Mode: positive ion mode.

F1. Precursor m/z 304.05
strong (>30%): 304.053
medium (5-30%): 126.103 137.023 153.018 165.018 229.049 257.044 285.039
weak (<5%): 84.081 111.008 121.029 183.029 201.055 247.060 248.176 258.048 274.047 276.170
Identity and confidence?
Small ions: 111.008 C5H3O3+, 84.081 C5H10N+. No formula scored well. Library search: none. Retention time: 131 s.

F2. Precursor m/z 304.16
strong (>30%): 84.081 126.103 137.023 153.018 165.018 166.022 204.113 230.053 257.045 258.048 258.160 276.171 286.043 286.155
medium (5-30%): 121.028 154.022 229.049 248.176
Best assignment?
Small ions: 126.103 C6H12N3+, 84.081 C5H10N+. Possible markers: 84.081 (lysine or pipecolate immonium). No formula scored well. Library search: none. Retention time: 133 s.

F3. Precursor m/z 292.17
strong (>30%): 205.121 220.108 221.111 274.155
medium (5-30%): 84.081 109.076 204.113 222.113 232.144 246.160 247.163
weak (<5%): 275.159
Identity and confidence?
Small ions: 84.081 C5H10N+. No formula scored well. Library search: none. Retention time: 133 s.

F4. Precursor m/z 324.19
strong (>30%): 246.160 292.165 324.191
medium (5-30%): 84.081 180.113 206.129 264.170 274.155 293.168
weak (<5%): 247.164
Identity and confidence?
Small ions: 84.081 C5H10N+. Possible markers: 84.081 (lysine or pipecolate immonium). No formula scored well. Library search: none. Retention time: 135 s.

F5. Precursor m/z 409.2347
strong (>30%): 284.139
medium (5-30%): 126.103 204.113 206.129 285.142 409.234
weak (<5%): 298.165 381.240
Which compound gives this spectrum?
Small ions: 126.103 C6H12N3+. No formula scored well. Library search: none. Retention time: 135 s.

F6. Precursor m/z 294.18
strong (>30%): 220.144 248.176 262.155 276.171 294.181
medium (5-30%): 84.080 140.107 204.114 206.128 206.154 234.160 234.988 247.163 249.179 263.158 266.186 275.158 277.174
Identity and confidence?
Small ions: 140.107 C8H14NO+. No formula scored well. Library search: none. Retention time: 136 s.

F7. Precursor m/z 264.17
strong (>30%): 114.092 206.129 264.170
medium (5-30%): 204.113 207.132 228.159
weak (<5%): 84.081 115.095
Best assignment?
Small ions: 114.092 C6H12NO+. No formula scored well. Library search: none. Retention time: 137 s.

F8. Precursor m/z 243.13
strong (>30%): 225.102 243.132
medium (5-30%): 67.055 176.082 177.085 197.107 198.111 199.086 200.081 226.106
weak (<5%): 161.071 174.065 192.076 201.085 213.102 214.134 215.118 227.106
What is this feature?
No formula scored well. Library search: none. Retention time: 138 s.

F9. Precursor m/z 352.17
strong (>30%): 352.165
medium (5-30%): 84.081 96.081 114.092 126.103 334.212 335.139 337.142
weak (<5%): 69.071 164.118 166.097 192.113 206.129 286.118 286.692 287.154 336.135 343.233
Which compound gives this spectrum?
Small ions: 164.118 C9H14N3+, 126.103 C6H12N3+, 114.092 C6H12NO+, 96.081 C6H10N+, 84.081 C5H10N+. Possible markers: 84.081 (lysine or pipecolate immonium). No formula scored well. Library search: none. Retention time: 138 s.

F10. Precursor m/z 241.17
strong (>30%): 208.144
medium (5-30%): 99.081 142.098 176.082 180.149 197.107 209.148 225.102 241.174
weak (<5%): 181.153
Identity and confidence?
No formula scored well. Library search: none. Retention time: 139 s.

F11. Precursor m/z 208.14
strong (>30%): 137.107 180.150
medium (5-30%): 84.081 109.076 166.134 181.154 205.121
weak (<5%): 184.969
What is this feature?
No formula scored well. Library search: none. Retention time: 139 s.

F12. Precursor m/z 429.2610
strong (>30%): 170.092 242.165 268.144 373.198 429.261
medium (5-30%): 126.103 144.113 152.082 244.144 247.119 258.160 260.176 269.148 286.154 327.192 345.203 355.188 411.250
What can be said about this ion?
Small ions: 170.092 C7H12N3O2+, 152.082 C7H10N3O+, 144.113 C6H14N3O+, 126.103 C6H12N3+. No formula scored well. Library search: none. Retention time: 140 s.

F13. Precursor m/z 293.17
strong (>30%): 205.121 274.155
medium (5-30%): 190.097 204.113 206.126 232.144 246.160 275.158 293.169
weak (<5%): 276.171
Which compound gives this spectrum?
Ion formula probably C15H22N3O3+. What was isolated is the M+1 isotope of that ion. (p = 0.69). Retention time: 141 s.

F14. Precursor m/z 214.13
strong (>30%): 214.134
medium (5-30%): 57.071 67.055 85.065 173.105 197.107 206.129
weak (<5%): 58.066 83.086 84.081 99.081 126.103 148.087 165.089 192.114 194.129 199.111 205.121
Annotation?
Small ions: 148.087 C8H10N3+, 126.103 C6H12N3+, 84.081 C5H10N+, 83.086 C6H11+. Possible markers: 84.081 (lysine or pipecolate immonium). No formula scored well. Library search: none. Retention time: 142 s.

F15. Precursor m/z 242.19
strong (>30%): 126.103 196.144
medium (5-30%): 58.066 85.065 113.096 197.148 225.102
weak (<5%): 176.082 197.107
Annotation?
Small ions: 58.066 C3H8N+. No formula scored well. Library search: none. Retention time: 142 s.

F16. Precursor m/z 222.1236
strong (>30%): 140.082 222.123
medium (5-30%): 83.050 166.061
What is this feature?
Small ions: 166.061 C7H8N3O2+, 140.082 C6H10N3O+, 83.050 C5H7O+. No formula scored well. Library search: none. Retention time: 142 s.

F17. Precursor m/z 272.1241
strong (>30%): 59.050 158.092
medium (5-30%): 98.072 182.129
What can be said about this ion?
Small ions: 158.092 C6H12N3O2+, 98.072 C4H8N3+. No formula scored well. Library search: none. Retention time: 143 s.

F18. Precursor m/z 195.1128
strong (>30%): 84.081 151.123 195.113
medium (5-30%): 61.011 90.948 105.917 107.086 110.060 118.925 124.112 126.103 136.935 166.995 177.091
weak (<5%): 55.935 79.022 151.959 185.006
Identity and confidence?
Small ions: 151.123 C9H15N2+, 126.103 C6H12N3+, 124.112 C8H14N+, 110.060 C6H8NO+, 107.086 C8H11+, 84.081 C5H10N+. Possible markers: 84.081 (lysine or pipecolate immonium). No formula scored well. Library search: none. Retention time: 143 s.

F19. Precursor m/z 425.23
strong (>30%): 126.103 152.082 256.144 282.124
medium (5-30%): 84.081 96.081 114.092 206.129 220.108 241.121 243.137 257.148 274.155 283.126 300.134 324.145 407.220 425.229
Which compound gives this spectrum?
Small ions: 152.082 C7H10N3O+, 126.103 C6H12N3+, 114.092 C6H12NO+, 96.081 C6H10N+, 84.081 C5H10N+. No formula scored well. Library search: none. Retention time: 146 s.

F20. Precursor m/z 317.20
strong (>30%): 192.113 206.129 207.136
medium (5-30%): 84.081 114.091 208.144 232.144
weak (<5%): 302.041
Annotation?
Small ions: 114.091 C6H12NO+, 84.081 C5H10N+. Possible markers: 84.081 (lysine or pipecolate immonium). No formula scored well. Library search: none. Retention time: 148 s.

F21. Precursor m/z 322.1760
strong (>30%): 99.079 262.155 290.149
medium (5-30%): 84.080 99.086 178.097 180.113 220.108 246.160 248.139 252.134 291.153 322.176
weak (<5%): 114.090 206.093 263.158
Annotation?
No formula scored well. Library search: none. Retention time: 148 s.

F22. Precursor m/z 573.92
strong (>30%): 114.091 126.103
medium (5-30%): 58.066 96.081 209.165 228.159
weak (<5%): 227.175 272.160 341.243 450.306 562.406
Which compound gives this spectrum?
Small ions: 126.103 C6H12N3+, 114.091 C6H12NO+, 96.081 C6H10N+, 58.066 C3H8N+. No formula scored well. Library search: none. Retention time: 149 s.

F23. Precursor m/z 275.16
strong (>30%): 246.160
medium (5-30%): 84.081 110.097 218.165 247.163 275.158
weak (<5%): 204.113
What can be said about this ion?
Small ions: 110.097 C7H12N+, 84.081 C5H10N+. No formula scored well. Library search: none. Retention time: 150 s.

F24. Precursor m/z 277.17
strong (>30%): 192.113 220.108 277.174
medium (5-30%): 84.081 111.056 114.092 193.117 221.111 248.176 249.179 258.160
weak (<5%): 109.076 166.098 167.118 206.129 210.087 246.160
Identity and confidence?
Small ions: 114.092 C6H12NO+, 84.081 C5H10N+. Possible markers: 84.081 (lysine or pipecolate immonium). No formula scored well. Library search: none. Retention time: 151 s.

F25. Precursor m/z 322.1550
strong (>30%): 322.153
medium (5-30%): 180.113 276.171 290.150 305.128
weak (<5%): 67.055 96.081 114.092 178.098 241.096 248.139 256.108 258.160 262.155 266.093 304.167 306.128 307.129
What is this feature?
Small ions: 114.092 C6H12NO+, 96.081 C6H10N+, 67.055 C5H7+. No formula scored well. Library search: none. Retention time: 151 s.

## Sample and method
Organism or sample type: Euphorbiaceae
Instrument: Q-Exactive Plus
Preparation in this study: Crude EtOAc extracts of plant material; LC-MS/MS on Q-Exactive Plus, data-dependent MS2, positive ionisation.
Method: Q-Exactive Plus, ddMS2, positive mode
Material: plant crude extract
Extract: ethyl acetate
Setting: New Caledonia
Title: New Caledonian Euphorbiaceae part2
Repository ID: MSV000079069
